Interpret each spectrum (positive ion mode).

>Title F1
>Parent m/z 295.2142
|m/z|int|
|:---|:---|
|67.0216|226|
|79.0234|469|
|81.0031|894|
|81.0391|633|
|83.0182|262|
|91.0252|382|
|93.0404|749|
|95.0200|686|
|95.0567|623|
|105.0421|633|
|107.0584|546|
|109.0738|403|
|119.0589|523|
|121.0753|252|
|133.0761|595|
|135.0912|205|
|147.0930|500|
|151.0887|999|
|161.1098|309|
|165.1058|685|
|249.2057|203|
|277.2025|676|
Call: Precursor loses H2O to 277.2025. Small ions: 135.0912 C8H11N2+, 133.0761 C8H9N2+, 121.0753 C7H9N2+. Retention 5.2 min.

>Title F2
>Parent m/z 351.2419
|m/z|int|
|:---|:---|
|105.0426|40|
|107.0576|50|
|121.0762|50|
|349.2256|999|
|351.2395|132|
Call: Ion formula probably C23H31N2O+. This scan alone may not settle the call. Retention 5.2 min.

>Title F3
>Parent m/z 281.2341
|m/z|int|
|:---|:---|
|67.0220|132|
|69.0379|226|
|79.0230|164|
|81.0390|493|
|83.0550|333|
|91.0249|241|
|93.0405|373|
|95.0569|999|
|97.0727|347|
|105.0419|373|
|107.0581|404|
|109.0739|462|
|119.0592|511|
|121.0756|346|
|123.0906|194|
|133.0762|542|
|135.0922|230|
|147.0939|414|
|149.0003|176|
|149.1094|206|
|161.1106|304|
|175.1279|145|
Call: Small ions: 121.0756 C7H9N2+. Retention 5.3 min.

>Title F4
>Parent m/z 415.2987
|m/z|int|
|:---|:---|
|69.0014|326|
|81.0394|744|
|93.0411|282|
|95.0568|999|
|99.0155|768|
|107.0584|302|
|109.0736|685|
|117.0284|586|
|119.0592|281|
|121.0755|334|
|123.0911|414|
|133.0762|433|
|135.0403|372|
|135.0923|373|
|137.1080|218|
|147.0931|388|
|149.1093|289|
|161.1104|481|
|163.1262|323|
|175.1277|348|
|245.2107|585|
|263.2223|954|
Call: Small ions: 137.1080 C8H13N2+, 133.0762 C8H9N2+, 123.0911 C7H11N2+, 121.0755 C7H9N2+. Retention 5.4 min.

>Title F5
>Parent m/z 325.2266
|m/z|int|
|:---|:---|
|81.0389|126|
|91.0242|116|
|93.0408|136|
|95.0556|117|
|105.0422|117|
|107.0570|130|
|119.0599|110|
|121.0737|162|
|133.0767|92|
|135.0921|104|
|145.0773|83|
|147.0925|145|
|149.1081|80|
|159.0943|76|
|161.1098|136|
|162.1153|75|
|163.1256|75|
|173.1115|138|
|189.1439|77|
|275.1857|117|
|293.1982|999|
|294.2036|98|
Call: Small ions: 135.0921 C8H11N2+, 119.0599 C7H7N2+. Retention 5.5 min.

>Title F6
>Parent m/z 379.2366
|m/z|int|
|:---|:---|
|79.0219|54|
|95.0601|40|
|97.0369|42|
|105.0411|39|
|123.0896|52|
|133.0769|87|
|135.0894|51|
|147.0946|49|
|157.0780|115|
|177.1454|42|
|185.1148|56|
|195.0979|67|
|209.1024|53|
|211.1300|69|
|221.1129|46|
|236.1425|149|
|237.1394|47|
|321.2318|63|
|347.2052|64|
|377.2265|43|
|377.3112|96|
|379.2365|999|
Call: Small ions: 95.0601 C5H7N2+. Retention 5.5 min.

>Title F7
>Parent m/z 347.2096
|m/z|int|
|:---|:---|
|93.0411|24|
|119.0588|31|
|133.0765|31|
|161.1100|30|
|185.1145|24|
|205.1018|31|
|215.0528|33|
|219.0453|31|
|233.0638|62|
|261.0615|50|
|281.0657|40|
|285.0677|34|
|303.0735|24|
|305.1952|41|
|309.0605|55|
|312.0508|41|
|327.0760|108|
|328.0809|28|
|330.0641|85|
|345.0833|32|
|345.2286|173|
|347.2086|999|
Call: Small ions: 133.0765 C8H9N2+. Retention 5.6 min.

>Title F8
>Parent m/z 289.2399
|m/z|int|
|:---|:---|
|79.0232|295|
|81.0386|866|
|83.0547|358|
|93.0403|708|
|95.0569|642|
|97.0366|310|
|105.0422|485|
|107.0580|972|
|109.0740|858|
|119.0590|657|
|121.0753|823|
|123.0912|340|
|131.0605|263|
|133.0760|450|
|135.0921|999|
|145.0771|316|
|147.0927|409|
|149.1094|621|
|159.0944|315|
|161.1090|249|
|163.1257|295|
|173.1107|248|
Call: Small ions: 135.0921 C8H11N2+, 133.0760 C8H9N2+, 131.0605 C8H7N2+, 123.0912 C7H11N2+, 121.0753 C7H9N2+. Retention 5.6 min.

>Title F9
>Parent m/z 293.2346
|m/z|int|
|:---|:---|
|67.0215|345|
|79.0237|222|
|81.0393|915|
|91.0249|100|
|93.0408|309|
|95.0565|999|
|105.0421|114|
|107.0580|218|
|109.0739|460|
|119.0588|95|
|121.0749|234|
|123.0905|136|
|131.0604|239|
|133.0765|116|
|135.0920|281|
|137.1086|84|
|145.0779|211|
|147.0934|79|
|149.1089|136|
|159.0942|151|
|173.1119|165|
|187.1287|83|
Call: Small ions: 135.0920 C8H11N2+, 133.0765 C8H9N2+. Retention 5.6 min.

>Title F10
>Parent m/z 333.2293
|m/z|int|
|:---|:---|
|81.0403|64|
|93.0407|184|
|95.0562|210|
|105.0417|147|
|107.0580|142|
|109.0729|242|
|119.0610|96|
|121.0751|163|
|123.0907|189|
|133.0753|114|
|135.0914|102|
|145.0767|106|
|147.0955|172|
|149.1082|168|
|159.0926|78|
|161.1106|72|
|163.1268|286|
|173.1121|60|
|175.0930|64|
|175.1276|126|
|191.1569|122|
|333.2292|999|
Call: Small ions: 135.0914 C8H11N2+, 133.0753 C8H9N2+. Retention 5.6 min.

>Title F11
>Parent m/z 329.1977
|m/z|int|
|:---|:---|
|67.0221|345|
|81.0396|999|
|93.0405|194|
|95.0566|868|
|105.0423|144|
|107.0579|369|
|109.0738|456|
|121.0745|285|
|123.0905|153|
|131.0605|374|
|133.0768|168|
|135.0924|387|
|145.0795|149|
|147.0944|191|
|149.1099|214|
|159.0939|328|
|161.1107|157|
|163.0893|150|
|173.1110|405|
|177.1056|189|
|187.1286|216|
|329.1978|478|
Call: Small ions: 131.0605 C8H7N2+. Retention 5.6 min.

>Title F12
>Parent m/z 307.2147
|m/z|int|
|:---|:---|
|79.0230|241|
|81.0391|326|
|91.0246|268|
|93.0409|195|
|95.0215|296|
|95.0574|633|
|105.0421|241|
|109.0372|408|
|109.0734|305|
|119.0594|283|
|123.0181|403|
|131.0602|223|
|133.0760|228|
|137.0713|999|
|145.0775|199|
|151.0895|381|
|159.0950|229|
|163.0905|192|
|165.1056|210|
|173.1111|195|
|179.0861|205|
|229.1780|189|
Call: Small ions: 137.0713 C7H9N2O+, 133.0760 C8H9N2+, 131.0602 C8H7N2+. Retention 5.6 min.

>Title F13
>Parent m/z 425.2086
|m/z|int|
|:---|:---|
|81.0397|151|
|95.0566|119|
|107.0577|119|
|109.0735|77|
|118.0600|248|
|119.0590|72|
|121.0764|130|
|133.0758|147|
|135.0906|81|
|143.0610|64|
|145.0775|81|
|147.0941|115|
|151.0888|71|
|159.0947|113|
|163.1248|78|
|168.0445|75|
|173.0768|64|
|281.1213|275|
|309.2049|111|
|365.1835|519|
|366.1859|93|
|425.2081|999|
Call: Small ions: 133.0758 C8H9N2+, 121.0764 C7H9N2+. Retention 5.7 min.

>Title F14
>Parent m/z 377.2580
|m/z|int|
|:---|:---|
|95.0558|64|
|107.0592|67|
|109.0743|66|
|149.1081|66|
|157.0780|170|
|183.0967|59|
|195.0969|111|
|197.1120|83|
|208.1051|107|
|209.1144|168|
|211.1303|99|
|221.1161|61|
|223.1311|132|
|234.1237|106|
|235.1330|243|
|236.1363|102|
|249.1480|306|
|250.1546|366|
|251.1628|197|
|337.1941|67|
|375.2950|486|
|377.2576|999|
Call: No confident match or formula. Retention 5.7 min.

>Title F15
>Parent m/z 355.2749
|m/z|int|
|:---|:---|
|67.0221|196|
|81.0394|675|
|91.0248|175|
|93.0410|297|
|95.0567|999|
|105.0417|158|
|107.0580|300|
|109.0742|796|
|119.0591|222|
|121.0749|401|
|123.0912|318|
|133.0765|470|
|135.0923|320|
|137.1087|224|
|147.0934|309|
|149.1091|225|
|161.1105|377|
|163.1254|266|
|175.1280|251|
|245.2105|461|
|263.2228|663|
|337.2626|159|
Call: Precursor loses H2O to 337.2626. Small ions: 123.0912 C7H11N2+. Retention 5.8 min.

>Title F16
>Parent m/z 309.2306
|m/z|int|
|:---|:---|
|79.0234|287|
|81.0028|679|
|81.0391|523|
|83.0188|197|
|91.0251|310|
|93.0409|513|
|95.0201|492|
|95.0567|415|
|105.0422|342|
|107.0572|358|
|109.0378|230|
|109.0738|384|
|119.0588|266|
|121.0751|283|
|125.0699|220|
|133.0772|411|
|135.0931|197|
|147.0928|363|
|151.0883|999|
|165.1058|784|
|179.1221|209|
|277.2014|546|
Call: No annotation. Retention 5.8 min.

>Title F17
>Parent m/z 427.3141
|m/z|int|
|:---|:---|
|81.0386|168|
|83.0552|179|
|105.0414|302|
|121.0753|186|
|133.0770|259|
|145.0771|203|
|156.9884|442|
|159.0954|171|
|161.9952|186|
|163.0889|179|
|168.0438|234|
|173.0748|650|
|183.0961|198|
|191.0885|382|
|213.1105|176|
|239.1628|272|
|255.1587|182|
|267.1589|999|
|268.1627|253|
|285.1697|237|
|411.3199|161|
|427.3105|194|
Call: Small ions: 121.0753 C7H9N2+. Retention 5.8 min.

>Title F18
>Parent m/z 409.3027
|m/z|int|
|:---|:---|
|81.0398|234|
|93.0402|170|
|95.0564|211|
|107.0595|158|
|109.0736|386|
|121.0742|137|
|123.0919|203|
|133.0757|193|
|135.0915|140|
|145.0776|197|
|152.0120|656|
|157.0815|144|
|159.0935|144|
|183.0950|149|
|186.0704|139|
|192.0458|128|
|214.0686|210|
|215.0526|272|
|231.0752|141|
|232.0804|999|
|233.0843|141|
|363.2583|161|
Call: Small ions: 135.0915 C8H11N2+, 133.0757 C8H9N2+, 123.0919 C7H11N2+, 107.0595 C6H7N2+. Retention 5.8 min.

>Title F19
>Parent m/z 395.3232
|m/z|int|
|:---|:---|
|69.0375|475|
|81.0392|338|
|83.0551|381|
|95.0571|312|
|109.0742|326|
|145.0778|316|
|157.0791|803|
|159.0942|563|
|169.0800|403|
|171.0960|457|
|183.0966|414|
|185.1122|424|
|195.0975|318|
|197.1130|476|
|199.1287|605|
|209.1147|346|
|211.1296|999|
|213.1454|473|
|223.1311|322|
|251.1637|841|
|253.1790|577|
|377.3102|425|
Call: Precursor loses H2O to 377.3102. Retention 5.9 min.

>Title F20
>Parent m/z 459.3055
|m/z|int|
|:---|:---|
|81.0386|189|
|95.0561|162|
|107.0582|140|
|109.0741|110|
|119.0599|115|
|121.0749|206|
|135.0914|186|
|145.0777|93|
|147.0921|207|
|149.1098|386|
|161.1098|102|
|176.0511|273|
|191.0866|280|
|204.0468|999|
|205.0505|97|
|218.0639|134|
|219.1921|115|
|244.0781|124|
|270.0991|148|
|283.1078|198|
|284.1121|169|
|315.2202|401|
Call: Small ions: 147.0921 C9H11N2+, 135.0914 C8H11N2+, 119.0599 C7H7N2+. Retention 6.0 min.

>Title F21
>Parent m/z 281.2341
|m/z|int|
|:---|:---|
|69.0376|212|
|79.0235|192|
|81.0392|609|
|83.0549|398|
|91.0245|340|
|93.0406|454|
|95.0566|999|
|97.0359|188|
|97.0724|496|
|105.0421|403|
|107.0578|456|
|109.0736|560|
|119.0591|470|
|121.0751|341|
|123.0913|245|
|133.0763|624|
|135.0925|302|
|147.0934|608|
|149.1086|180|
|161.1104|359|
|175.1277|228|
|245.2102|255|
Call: Small ions: 123.0913 C7H11N2+. Retention 6.0 min.

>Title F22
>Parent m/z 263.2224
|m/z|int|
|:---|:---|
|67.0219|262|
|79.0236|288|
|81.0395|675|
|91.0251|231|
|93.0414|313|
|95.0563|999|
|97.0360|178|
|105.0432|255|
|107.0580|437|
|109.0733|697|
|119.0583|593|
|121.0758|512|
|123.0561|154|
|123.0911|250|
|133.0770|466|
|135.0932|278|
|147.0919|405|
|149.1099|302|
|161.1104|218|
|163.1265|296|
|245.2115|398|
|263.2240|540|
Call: Precursor loses H2O to 245.2115. Small ions: 147.0919 C9H11N2+, 123.0911 C7H11N2+, 121.0758 C7H9N2+. Retention 6.0 min.

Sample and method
Source: Suillus umbonatus
Acquired on: impact HD
Setting: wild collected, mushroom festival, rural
Material: mushroom fruiting body tissue
Extract: methanol
Title: Mount Pisgah Mushrooms 2019 Samples
